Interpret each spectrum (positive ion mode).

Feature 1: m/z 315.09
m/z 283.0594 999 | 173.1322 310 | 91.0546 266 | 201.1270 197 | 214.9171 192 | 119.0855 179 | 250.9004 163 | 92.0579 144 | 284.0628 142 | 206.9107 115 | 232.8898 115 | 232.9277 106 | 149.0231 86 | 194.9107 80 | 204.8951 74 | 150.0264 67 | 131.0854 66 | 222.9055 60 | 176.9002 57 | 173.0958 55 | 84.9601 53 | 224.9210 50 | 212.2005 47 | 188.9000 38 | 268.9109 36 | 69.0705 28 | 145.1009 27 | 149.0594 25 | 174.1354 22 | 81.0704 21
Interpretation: By mass alone: 173.1322 C13H17+, 131.0854 C10H11+, 119.0855 C9H11+, 91.0546 C7H7+. Possible markers: 91.0546 (benzyl or tropylium). Formula: undetermined. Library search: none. Observed at 69.5 min.

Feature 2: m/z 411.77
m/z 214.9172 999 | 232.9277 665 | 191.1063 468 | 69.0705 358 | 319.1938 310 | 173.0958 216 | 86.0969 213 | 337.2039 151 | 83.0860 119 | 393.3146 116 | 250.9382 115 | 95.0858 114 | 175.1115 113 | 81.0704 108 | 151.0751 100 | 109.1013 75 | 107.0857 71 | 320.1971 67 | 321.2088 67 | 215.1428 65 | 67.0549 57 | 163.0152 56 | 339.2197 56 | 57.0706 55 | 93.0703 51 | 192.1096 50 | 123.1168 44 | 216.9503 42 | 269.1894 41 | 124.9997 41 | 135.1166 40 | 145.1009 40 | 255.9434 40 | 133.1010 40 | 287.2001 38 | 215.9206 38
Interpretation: By mass alone: 151.0751 C9H11O2+, 109.1013 C8H13+, 107.0857 C8H11+, 95.0858 C7H11+, 93.0703 C7H9+. Formula: undetermined. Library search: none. Observed at 69.6 min.

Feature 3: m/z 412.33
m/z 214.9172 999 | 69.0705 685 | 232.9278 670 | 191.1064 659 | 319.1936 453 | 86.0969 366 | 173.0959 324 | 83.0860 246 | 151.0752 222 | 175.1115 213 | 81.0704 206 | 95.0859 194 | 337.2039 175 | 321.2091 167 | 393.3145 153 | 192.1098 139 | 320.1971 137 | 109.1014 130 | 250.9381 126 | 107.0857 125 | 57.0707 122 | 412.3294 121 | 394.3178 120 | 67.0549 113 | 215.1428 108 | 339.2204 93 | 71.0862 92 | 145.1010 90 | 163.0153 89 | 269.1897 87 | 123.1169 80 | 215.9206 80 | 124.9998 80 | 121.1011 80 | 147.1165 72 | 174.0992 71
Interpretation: By mass alone: 151.0752 C9H11O2+, 147.1165 C11H15+, 145.1010 C11H13+, 123.1169 C9H15+, 109.1014 C8H13+, 107.0857 C8H11+, 95.0859 C7H11+. Formula: undetermined. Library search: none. Observed at 69.6 min.

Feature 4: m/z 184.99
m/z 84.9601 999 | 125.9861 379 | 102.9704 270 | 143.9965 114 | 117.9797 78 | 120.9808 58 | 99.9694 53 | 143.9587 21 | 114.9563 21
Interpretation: Likely inorganic or metal-containing ion. Observed at 69.8 min.

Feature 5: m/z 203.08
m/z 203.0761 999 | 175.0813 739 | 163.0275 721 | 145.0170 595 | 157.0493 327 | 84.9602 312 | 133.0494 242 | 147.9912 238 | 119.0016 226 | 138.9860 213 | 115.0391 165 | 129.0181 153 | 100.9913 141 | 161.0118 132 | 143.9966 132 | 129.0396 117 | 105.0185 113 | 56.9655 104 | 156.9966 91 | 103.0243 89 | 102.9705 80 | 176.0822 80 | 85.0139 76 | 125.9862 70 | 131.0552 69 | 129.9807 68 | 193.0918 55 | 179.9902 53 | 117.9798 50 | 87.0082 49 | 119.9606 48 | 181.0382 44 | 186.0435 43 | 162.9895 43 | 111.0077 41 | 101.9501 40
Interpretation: By mass alone: 157.0493 C7H9O4+, 133.0494 C5H9O4+, 129.0181 C5H5O4+. Formula: undetermined. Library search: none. Observed at 69.8 min.

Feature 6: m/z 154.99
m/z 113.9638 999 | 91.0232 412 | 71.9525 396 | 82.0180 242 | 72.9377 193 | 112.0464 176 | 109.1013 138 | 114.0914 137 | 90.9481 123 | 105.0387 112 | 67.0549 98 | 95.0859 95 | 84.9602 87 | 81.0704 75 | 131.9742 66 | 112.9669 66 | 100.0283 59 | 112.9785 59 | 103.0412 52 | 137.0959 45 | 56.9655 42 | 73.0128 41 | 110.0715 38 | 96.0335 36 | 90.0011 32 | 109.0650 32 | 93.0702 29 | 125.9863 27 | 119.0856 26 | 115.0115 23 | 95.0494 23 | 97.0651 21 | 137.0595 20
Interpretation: Formula: undetermined. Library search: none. Observed at 70.0 min.

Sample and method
Organism: Aspergillus wentii
Acquired on: Q Exactive
Study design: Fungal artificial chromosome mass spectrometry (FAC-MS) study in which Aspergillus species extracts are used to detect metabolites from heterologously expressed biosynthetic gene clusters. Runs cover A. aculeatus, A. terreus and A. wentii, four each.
Data set: FAC-MS A terreus
